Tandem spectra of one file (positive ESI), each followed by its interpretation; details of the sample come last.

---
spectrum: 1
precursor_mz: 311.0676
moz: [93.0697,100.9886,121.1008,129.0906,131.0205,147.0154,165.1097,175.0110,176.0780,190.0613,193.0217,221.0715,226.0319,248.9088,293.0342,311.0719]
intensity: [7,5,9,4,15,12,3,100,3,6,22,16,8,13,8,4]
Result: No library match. Formula: undetermined. Small ions: 121.1008 C9H13+, 93.0697 C7H9+.

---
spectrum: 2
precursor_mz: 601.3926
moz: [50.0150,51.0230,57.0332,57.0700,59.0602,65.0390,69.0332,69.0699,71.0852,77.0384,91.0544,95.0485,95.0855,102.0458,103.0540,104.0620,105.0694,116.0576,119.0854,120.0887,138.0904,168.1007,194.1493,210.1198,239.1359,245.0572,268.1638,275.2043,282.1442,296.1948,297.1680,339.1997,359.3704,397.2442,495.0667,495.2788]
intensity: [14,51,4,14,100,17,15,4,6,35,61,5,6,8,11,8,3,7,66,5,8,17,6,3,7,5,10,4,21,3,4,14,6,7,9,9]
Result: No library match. Formula candidates: C28H53N6O8+, score 0.16. Small ions: 119.0854 C9H11+, 103.0540 C8H7+, 95.0855 C7H11+, 91.0544 C7H7+, 77.0384 C6H5+, 71.0852 C5H11+, 65.0390 C5H5+, 59.0602 C2H7N2+, 57.0700 C4H9+, 51.0230 C4H3+. Possible markers: 91.0544 (benzyl or tropylium).

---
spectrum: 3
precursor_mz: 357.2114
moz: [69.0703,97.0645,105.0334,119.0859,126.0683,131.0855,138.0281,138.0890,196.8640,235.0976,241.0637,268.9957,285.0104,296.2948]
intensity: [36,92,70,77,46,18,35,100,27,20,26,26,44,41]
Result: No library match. Formula: undetermined. Small ions: 131.0855 C10H11+, 119.0859 C9H11+, 69.0703 C5H9+.

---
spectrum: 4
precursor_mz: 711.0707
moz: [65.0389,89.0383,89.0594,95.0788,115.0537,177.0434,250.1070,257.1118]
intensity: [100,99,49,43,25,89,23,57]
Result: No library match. Formula: undetermined. Small ions: 115.0537 C9H7+, 89.0594 C4H9O2+, 89.0383 C7H5+, 65.0389 C5H5+. Possible markers: 89.0594 (polyethylene glycol unit).

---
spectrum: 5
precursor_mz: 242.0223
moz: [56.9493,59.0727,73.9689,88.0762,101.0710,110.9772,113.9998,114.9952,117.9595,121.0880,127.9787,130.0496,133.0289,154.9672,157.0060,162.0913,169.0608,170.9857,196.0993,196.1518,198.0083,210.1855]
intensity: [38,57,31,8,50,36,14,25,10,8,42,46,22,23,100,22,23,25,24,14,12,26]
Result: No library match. Formula: undetermined. Small ions: 130.0496 C5H8NO3+.

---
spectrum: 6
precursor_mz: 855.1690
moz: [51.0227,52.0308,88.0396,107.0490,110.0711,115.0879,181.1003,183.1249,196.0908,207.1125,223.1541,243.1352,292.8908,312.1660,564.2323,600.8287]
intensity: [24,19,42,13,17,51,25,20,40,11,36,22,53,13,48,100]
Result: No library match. Formula: undetermined. Small ions: 110.0711 C5H8N3+, 107.0490 C7H7O+, 88.0396 C3H6NO2+, 51.0227 C4H3+. Possible markers: 110.0711 (histidine immonium).

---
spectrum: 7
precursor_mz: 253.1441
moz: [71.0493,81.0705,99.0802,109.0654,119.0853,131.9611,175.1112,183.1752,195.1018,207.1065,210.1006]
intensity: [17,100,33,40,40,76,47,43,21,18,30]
annotation: ["C4H7O+ (loss of C10H14O3)","C6H9+ (loss of C8H12O4)","C6H11O+ (loss of C8H10O3)","C7H9O+ (loss of C7H12O3)","C9H11+ (loss of C5H10O4)",null,"C12H15O+ (loss of C2H6O3)",null,"C11H15O3+ (loss of C3H6O)",null,null]
Result: Tentative composition C14H21O4+. The call may need more than this one scan. Estimated probability 0.71.

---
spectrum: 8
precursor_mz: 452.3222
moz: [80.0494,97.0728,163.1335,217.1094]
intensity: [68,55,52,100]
annotation: [null,null,"C8H19O3+","C13H15NO2+•"]
Result: Tentative composition C22H46NO8+. Estimated probability 0.52.

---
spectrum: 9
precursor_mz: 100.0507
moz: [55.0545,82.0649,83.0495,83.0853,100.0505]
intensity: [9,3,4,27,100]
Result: Tentative composition C3H6N3O+.

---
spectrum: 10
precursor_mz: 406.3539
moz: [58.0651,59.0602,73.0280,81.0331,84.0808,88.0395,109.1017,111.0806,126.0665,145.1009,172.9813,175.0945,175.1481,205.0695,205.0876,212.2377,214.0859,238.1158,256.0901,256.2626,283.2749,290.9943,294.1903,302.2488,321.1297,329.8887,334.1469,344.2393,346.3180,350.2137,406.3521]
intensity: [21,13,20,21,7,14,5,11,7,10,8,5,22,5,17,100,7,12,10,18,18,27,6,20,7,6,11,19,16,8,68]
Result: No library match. Formula candidates: C22H48NO5+, score 0.34. Small ions: 145.1009 C11H13+, 111.0806 C7H11O+, 109.1017 C8H13+, 88.0395 C3H6NO2+, 84.0808 C5H10N+, 73.0280 C3H5O2+, 59.0602 C2H7N2+, 58.0651 C3H8N+.

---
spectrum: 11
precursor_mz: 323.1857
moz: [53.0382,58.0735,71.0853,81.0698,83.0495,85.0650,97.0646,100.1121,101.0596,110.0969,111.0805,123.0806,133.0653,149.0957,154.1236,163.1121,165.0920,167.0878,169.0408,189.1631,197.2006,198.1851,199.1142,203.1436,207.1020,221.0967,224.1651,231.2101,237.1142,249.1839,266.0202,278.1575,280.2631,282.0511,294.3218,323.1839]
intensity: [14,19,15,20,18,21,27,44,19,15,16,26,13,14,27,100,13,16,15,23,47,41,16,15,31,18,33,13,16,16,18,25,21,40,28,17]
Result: Tentative composition C18H27O5+.

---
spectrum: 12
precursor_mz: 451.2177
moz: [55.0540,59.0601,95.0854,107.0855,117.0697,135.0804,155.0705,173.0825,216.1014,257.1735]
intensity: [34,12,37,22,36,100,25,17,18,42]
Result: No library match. Formula: undetermined. Small ions: 155.0705 C8H11O3+, 135.0804 C9H11O+, 117.0697 C9H9+, 107.0855 C8H11+, 95.0854 C7H11+, 59.0601 C2H7N2+, 55.0540 C4H7+.

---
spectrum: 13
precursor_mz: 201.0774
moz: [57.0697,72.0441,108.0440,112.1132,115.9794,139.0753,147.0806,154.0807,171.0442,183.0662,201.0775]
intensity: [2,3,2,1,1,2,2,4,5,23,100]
annotation: [null,null,"C6H6NO+ (loss of C4H3N3)",null,null,null,null,null,null,"C10H7N4+ (loss of H2O)","C10H9N4O+ precursor"]
Result: Ion C10H9N4O+, likely [M+H]+ of C10H8N4O; structure open. Estimated probability 0.71.
Ranked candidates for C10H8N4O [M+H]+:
1-(1H-imidazol-5-yl)-6H-pyrrolo[2,3-c]pyridin-7-one, O=c1[nH]ccc2ccn(-c3cnc[nH]3)c12 0.14
not listed 0.86

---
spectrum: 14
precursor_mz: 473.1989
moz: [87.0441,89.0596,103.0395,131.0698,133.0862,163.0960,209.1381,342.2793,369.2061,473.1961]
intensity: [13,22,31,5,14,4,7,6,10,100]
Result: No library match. Formula: undetermined. Small ions: 133.0862 C6H13O3+, 103.0395 C4H7O3+, 89.0596 C4H9O2+, 87.0441 C4H7O2+. Possible markers: 133.0862 (polyethylene glycol unit), 89.0596 (polyethylene glycol unit).

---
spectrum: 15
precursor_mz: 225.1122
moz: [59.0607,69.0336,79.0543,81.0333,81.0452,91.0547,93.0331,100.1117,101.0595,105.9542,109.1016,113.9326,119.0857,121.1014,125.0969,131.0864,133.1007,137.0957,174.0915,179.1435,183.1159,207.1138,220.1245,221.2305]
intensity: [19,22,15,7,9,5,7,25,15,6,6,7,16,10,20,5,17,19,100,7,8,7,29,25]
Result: Tentative composition C12H17O4+. The call may need more than this one scan. Some main peaks are unassigned, so the spectrum may be mixed.

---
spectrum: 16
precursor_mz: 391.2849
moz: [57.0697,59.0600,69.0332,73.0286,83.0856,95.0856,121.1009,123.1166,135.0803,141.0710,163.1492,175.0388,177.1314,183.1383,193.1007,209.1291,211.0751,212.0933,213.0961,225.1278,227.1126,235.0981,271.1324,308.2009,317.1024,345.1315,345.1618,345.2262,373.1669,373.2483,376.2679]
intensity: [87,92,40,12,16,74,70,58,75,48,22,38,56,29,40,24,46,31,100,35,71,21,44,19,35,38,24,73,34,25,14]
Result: Tentative composition C24H39O4+. Some main peaks are unassigned, so the spectrum may be mixed.
